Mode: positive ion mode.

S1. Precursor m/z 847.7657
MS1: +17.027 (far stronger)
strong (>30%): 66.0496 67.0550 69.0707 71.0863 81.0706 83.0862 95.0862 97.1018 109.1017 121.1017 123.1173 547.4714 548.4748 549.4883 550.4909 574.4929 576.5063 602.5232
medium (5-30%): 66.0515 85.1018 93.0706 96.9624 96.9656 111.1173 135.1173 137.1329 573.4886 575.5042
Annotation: Low-mass fragments fit 137.1329 C10H17+, 111.1173 C8H15+, 109.1017 C8H13+, 97.1018 C7H13+, 95.0862 C7H11+, 93.0706 C7H9+, 85.1018 C6H13+, 83.0862 C6H11+, 81.0706 C6H9+, 71.0863 C5H11+, 69.0707 C5H9+, 67.0550 C5H7+. Elutes at 1285 s. CE 27.5.

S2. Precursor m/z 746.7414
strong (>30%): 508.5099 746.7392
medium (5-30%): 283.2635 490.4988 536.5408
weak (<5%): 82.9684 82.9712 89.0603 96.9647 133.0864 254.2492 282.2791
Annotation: Candidate ion formulas, none certain: C49H96NO3+ 0.55. Under C49H96NO3+: assigned ions: 536.5408 C35H70NO2+, 508.5099 C33H66NO2+, 490.4988 C33H64NO+, 283.2635 C18H35O2+. Elutes at 1287 s. CE 27.5.

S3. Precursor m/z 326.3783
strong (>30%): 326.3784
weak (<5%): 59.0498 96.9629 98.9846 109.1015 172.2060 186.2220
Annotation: Best ion formula, uncertain: C22H48N+. Elutes at 1288 s. CE 27.5.

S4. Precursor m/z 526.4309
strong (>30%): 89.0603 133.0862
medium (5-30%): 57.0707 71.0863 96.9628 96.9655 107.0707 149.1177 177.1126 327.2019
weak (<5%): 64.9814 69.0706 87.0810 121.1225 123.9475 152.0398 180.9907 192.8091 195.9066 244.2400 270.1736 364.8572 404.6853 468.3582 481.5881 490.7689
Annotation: Likely formula C27H56O8 ([M+NH4]+, ion C27H60NO8+). Likely class: Organooxygen compounds. Elutes at 1288 s. CE 27.5.
Peak formulas, by exact mass: m/z 57.0707 C4H9+ | m/z 69.0706 C5H9+ | m/z 71.0863 C5H11+ | m/z 87.0810 C5H11O+ | m/z 107.0707 C4H11O3+ | m/z 149.1177 C7H17O3+ | m/z 327.2019 C14H31O8+
Chance of each structure for C27H56O8 [M+NH4]+: CCCCCCCCCCCCCOCCOCCOCCOCCOCCOCCOCCO (0.23) | CC(C)CCCCCCCCCCOCCOCCOCCOCCOCCOCCOCCO (0.07) | CCCCCCCCCCCC(C)OCCOCCOCCOCCOCCOCCOCCO (in silico) (0.04) | none of these (0.66)

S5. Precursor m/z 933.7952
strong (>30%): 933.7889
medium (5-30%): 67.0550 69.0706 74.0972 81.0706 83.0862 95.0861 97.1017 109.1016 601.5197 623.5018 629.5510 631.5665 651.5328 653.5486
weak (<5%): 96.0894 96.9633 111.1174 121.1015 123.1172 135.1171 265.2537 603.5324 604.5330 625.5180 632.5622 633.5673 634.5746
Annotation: Low-mass fragments fit 111.1174 C8H15+, 109.1016 C8H13+, 97.1017 C7H13+, 95.0861 C7H11+, 83.0862 C6H11+, 81.0706 C6H9+, 74.0972 C4H12N+, 69.0706 C5H9+, 67.0550 C5H7+. Elutes at 1289 s. CE 27.5.

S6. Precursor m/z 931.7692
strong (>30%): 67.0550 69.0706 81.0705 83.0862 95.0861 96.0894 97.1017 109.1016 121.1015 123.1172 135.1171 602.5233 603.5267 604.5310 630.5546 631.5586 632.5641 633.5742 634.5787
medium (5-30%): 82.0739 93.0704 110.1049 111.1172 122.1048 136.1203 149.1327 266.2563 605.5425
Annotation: Best ion formula, uncertain: C59H104NaO6+. The spectrum may be mixed. Elutes at 1289 s. CE 27.5.
Peak formulas, by exact mass: m/z 67.0550 C5H7+ | m/z 69.0706 C5H9+ | m/z 81.0705 C6H9+ | m/z 83.0862 C6H11+ | m/z 93.0704 C7H9+ | m/z 95.0861 C7H11+ | m/z 97.1017 C7H13+ | m/z 109.1016 C8H13+ | m/z 111.1172 C8H15+ | m/z 149.1327 C11H17+

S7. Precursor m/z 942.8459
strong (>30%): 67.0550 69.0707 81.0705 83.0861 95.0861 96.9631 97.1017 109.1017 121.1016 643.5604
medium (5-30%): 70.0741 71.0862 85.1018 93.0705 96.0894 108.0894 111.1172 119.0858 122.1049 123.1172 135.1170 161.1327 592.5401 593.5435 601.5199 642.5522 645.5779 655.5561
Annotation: Best ion formula, uncertain: C60H112NO6+. Elutes at 1290 s. CE 27.5.
Peak formulas, by exact mass: m/z 67.0550 C5H7+ | m/z 69.0707 C5H9+ | m/z 71.0862 C5H11+ | m/z 81.0705 C6H9+ | m/z 83.0861 C6H11+ | m/z 85.1018 C6H13+ | m/z 93.0705 C7H9+ | m/z 95.0861 C7H11+ | m/z 97.1017 C7H13+ | m/z 109.1017 C8H13+ | m/z 111.1172 C8H15+ | m/z 119.0858 C9H11+ | m/z 161.1327 C12H17+ | m/z 601.5199 C39H69O4+ | m/z 655.5561 C42H73NO4+•

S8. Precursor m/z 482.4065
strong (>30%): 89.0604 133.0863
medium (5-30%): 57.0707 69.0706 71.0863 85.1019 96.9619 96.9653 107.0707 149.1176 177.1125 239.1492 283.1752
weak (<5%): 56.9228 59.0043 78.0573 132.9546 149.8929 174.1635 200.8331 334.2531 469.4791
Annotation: Likely formula C25H52O7 ([M+NH4]+, ion C25H56NO7+). Elutes at 1290 s. CE 27.5.
Peak formulas, by exact mass: m/z 57.0707 C4H9+ | m/z 69.0706 C5H9+ | m/z 71.0863 C5H11+ | m/z 85.1019 C6H13+ | m/z 107.0707 C4H11O3+ | m/z 149.1176 C7H17O3+ | m/z 239.1492 C10H23O6+
Chance of each structure for C25H52O7 [M+NH4]+: CCCCCCCCCCCCCOCCOCCOCCOCCOCCOCCO (0.15) | CCCCCCCCCCCC(C)OCCOCCOCCOCCOCCOCCO (in silico) (0.06) | none of these (0.79)

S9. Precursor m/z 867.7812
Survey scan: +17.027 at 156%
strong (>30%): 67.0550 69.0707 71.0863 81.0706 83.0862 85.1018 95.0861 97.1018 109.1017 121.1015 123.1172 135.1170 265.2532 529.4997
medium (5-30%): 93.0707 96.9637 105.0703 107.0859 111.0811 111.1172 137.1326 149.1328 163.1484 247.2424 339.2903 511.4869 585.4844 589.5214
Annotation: Best ion formula, uncertain: C57H103O5+. This ion alone may not settle the call. Elutes at 1290 s. CE 27.5.
Peak formulas, by exact mass: m/z 67.0550 C5H7+ | m/z 69.0707 C5H9+ | m/z 71.0863 C5H11+ | m/z 81.0706 C6H9+ | m/z 83.0862 C6H11+ | m/z 85.1018 C6H13+ | m/z 93.0707 C7H9+ | m/z 95.0861 C7H11+ | m/z 97.1018 C7H13+ | m/z 105.0703 C8H9+ | m/z 107.0859 C8H11+ | m/z 109.1017 C8H13+ | m/z 111.0811 C7H11O+ | m/z 111.1172 C8H15+ | m/z 137.1326 C10H17+ | m/z 149.1328 C11H17+ | m/z 163.1484 C12H19+ | m/z 247.2424 C18H31+ | m/z 265.2532 C18H33O+ | m/z 339.2903 C21H39O3+ | m/z 529.4997 C36H65O2+ | m/z 589.5214 C38H69O4+

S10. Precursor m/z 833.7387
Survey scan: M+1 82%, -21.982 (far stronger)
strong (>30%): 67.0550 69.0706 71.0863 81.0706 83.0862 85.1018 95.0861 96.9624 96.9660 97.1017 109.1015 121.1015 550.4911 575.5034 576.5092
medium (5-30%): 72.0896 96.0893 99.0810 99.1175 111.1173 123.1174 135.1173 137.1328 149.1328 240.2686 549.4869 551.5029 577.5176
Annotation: Low-mass fragments fit 149.1328 C11H17+, 137.1328 C10H17+, 111.1173 C8H15+, 109.1015 C8H13+, 99.1175 C7H15+, 99.0810 C6H11O+, 97.1017 C7H13+, 95.0861 C7H11+, 85.1018 C6H13+, 83.0862 C6H11+, 81.0706 C6H9+, 71.0863 C5H11+, 69.0706 C5H9+, 67.0550 C5H7+. Elutes at 1292 s. CE 27.5.

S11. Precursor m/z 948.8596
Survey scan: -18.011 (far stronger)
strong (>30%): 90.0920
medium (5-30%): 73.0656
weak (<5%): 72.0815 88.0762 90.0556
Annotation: Low-mass fragments fit 90.0920 C4H12NO+, 73.0656 C4H9O+. Elutes at 1293 s. CE 27.5.

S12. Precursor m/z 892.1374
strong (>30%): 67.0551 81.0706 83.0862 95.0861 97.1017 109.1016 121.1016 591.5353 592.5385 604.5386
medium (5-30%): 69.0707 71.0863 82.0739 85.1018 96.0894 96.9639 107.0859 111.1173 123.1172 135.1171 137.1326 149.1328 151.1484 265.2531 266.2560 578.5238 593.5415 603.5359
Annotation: Low-mass fragments fit 151.1484 C11H19+, 149.1328 C11H17+, 137.1326 C10H17+, 111.1173 C8H15+, 109.1016 C8H13+, 107.0859 C8H11+, 97.1017 C7H13+, 95.0861 C7H11+, 85.1018 C6H13+, 83.0862 C6H11+, 81.0706 C6H9+, 71.0863 C5H11+, 69.0707 C5H9+, 67.0551 C5H7+. The spectrum may be mixed. Elutes at 1293 s. CE 27.5.

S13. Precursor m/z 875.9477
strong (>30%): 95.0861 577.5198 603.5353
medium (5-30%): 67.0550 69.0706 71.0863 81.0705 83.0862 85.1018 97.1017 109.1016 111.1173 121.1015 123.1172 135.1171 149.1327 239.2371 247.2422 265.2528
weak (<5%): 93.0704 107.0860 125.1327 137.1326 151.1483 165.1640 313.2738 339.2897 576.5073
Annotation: Low-mass fragments fit 149.1327 C11H17+, 111.1173 C8H15+, 109.1016 C8H13+, 97.1017 C7H13+, 95.0861 C7H11+, 85.1018 C6H13+, 83.0862 C6H11+, 81.0705 C6H9+, 71.0863 C5H11+, 69.0706 C5H9+, 67.0550 C5H7+. The spectrum may be mixed. Elutes at 1294 s. CE 27.5.

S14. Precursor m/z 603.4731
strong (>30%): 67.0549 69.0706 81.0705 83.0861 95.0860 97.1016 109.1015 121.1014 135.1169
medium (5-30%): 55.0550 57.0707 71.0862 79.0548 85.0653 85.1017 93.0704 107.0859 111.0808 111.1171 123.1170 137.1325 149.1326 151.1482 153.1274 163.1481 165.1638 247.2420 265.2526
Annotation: Low-mass fragments fit 137.1325 C10H17+, 111.1171 C8H15+, 111.0808 C7H11O+, 109.1015 C8H13+, 107.0859 C8H11+, 97.1016 C7H13+, 95.0860 C7H11+, 93.0704 C7H9+, 85.1017 C6H13+, 85.0653 C5H9O+, 83.0861 C6H11+, 81.0705 C6H9+, 79.0548 C6H7+, 71.0862 C5H11+, 69.0706 C5H9+, 67.0549 C5H7+, 57.0707 C4H9+, 55.0550 C4H7+. The spectrum may be mixed. Elutes at 1294 s. CE 27.5.

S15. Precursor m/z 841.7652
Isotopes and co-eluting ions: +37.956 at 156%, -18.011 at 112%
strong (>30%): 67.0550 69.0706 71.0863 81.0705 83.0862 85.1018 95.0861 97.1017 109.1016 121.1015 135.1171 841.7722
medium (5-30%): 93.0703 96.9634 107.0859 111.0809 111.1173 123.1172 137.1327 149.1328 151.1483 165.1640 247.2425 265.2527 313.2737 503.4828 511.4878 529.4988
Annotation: Best ion formula, uncertain: C55H101O5+. Elutes at 1295 s. CE 27.5.
Peak formulas, by exact mass: m/z 67.0550 C5H7+ | m/z 69.0706 C5H9+ | m/z 71.0863 C5H11+ | m/z 81.0705 C6H9+ | m/z 83.0862 C6H11+ | m/z 85.1018 C6H13+ | m/z 93.0703 C7H9+ | m/z 95.0861 C7H11+ | m/z 97.1017 C7H13+ | m/z 107.0859 C8H11+ | m/z 109.1016 C8H13+ | m/z 111.0809 C7H11O+ | m/z 111.1173 C8H15+ | m/z 137.1327 C10H17+ | m/z 149.1328 C11H17+ | m/z 151.1483 C11H19+ | m/z 165.1640 C12H21+ | m/z 247.2425 C18H31+ | m/z 503.4828 C34H63O2+ | m/z 529.4988 C36H65O2+ | m/z 841.7722 precursor

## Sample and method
Sample origin: Homo sapiens
MS platform: Thermo Q Exactive Orbitrap
Extract: hexane phase (neutral lipids)
Clinical group: healthy
Material: adipose tissue
Run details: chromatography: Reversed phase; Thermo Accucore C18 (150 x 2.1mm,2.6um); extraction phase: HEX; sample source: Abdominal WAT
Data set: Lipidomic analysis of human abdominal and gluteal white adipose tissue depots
